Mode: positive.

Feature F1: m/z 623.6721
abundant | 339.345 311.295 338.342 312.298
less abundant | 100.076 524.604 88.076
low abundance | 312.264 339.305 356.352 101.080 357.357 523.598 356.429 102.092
Low-mass fragments fit 100.076 C5H10NO+, 88.076 C4H10NO+. The spectrum may be mixed. It comes off at 11.6 min. Collision energy 25.

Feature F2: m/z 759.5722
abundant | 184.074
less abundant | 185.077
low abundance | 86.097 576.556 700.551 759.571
[M+H]+ of PC 34:2, C42H80NO8P. The selected precursor is its M+1 isotope peak. Confidence 0.92. It comes off at 8.4 min. Collision energy 25.

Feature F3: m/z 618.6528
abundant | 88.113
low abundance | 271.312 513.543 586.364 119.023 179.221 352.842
Low-mass fragments fit 88.113 C5H14N+. Candidate ion formulas, none certain: C42H84NO+ 0.18. It comes off at 8.9 min. Collision energy 25.

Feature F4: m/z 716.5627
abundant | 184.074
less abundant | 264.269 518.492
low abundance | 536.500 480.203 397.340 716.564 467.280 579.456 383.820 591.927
Probably PC O-32:2, C40H78NO7P, as [M+H]+. Confidence 0.90. It comes off at 8.2 min. Collision energy 25.
Assigned peaks: 716.564 C40H79NO7P+ precursor; 184.074 C5H15NO4P+

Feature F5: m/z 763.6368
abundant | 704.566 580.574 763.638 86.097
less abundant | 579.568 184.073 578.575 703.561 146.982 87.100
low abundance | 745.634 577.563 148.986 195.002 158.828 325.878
Mass differences fit C3H9N to 704.566. Low-mass fragments fit 86.097 C5H12N+. It comes off at 8.2 min. Collision energy 25.

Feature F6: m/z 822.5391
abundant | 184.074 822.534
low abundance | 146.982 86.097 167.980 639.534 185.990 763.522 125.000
Ion formula probably C42H83KNNaO8P+. This ion alone may not settle the call. Confidence 0.86. The spectrum may be mixed. It comes off at 10.4 min. Collision energy 25.
Assigned peaks: 822.534 C42H83KNNaO8P+ precursor; 146.982 C2H5NaO4P+; 86.097 C5H12N+

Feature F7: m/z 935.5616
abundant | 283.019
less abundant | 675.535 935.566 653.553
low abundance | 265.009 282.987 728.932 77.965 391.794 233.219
Ion formula C49H85NaO13P+; adduct and structure open. This ion alone may not settle the call. It comes off at 8.3 min. Collision energy 25.

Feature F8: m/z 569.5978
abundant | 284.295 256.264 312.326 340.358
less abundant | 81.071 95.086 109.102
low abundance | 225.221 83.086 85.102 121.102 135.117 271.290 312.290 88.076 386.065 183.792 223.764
Low-mass fragments fit 109.102 C8H13+, 95.086 C7H11+, 81.071 C6H9+. It comes off at 8.1 min. Collision energy 25.

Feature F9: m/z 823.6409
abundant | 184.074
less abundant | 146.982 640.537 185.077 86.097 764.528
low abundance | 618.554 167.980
[M+H]+ of PC O-40:5, C48H88NO7P. The selected precursor is its M+1 isotope peak. Confidence 0.93. The spectrum may be mixed. It comes off at 10.2 min. Collision energy 25.

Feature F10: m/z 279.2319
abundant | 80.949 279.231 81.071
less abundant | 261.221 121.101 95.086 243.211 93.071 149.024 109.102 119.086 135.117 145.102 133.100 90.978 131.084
Mass differences fit 2 H2O to 243.211. Low-mass fragments fit 121.101 C9H13+, 119.086 C9H11+, 109.102 C8H13+, 95.086 C7H11+, 81.071 C6H9+. It comes off at 11.8 min. Collision energy 25.

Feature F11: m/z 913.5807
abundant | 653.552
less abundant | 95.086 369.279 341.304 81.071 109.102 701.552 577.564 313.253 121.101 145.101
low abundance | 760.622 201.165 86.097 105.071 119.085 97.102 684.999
Ion C49H86O13P+, likely [M+H]+ of C49H85O13P; structure open. Class: Glycerophospholipids. Confidence 0.96. It comes off at 8.3 min. Collision energy 25.
Assigned peaks: 369.279 C18H42O5P+; 201.165 C15H21+; 145.101 C11H13+; 121.101 C9H13+; 119.085 C9H11+; 109.102 C8H13+; 105.071 C8H9+; 97.102 C7H13+; 95.086 C7H11+; 81.071 C6H9+

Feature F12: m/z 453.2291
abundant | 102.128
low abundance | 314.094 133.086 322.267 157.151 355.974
Low-mass fragments fit 102.128 C6H16N+. Candidate ion formulas, none certain: C28H29N4O2+ 0.35. It comes off at 11.0 min. Collision energy 25.

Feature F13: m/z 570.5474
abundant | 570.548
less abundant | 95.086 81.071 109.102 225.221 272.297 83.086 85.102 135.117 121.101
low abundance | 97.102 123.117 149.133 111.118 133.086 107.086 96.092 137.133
Low-mass fragments fit 149.133 C11H17+, 137.133 C10H17+, 135.117 C10H15+, 133.086 C6H13O3+, 123.117 C9H15+, 121.101 C9H13+, 111.118 C8H15+, 109.102 C8H13+, 107.086 C8H11+, 97.102 C7H13+, 95.086 C7H11+, 85.102 C6H13+, 83.086 C6H11+, 81.071 C6H9+. It comes off at 9.1 min. Collision energy 25.

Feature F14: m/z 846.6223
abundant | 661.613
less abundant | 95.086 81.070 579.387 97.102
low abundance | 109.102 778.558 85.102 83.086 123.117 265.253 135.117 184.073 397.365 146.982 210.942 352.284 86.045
Ion formula C46H89NO10P+; adduct and structure open. It comes off at 11.7 min. Collision energy 25.

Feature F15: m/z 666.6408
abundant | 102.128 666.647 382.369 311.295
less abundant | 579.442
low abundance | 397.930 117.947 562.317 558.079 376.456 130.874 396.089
Candidate ion formulas, none certain: C42H84NO4+ 0.87. Under C42H84NO4+: assigned ions: 382.369 C24H48NO2+, 311.295 C20H39O2+, 102.128 C6H16N+. The spectrum may be mixed. It comes off at 11.2 min. Collision energy 25.

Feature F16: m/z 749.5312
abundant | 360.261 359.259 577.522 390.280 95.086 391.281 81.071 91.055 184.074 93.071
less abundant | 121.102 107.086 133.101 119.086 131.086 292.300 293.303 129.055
Ion formula C43H75NO7P+; adduct and structure open. Class: Glycerophospholipids. The selected precursor is its M+1 isotope peak. Confidence 0.96. It comes off at 8.5 min. Collision energy 25.

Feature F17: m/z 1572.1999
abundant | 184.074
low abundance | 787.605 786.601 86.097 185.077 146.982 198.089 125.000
A weak lead: PC 36:2, C44H84NO8P, [2M+H]+. This ion alone may not settle the call. Confidence 0.66. It comes off at 9.6 min. Collision energy 25.
Assigned peaks: 184.074 C5H15NO4P+; 86.097 C5H12N+

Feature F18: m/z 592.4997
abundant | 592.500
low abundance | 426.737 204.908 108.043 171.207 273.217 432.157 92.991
Ion formula probably C35H68NaO5+. The selected precursor is its M+1 isotope peak. It comes off at 11.5 min. Collision energy 25.

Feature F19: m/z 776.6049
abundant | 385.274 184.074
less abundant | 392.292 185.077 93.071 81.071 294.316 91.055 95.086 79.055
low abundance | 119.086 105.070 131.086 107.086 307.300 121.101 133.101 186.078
Low-mass fragments fit 133.101 C10H13+, 131.086 C10H11+, 121.101 C9H13+, 119.086 C9H11+, 107.086 C8H11+, 105.070 C8H9+, 95.086 C7H11+, 93.071 C7H9+, 91.055 C7H7+, 81.071 C6H9+, 79.055 C6H7+. The spectrum may be mixed. It comes off at 10.1 min. Collision energy 25.

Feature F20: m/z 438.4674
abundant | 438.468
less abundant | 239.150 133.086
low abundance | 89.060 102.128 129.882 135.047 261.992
Low-mass fragments fit 133.086 C6H13O3+, 102.128 C6H16N+, 89.060 C4H9O2+. Commonly read as 133.086 (polyethylene glycol unit), 89.060 (polyethylene glycol unit), though other structures fit. It comes off at 10.8 min. Collision energy 25.

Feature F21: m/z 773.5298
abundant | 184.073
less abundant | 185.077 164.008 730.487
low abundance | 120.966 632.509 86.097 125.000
Ion formula probably C43H76NNaO7P+. The selected precursor is its M+1 isotope peak. Confidence 0.75. The spectrum may be mixed. It comes off at 9.3 min. Collision energy 25.

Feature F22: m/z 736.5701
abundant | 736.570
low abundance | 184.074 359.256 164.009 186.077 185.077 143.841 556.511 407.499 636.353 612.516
Mass differences fit C6H12O6 to 556.511. Candidate ion formulas, none certain: C41H79NNaO8+ 0.40. It comes off at 9.1 min. Collision energy 25.

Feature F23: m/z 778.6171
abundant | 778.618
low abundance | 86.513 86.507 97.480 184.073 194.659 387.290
Ion formula C44H85NNaO8+; adduct and structure open. This ion alone may not settle the call. It comes off at 10.9 min. Collision energy 25.

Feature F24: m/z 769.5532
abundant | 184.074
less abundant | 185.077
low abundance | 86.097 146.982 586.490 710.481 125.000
Ion formula probably C41H80NNaO8P+. The selected precursor is its M+1 isotope peak. Confidence 0.70. The spectrum may be mixed. It comes off at 9.1 min. Collision energy 25.

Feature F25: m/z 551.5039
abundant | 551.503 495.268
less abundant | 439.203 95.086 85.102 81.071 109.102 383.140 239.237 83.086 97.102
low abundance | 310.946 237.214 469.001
Ion formula probably C35H67O4+. It comes off at 11.6 min. Collision energy 25.

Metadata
Sample origin: Homo sapiens
Instrument: Thermo Q Exactive Orbitrap
This injection: blank injection
Medium: DMEM with 10% fetal bovine serum
Material: renal cancer cells
Extract: methanol-chloroform lipid extraction
Method: positive ion mode
Strain: RCC4
Genotype: control shRNA (shNC)
Study: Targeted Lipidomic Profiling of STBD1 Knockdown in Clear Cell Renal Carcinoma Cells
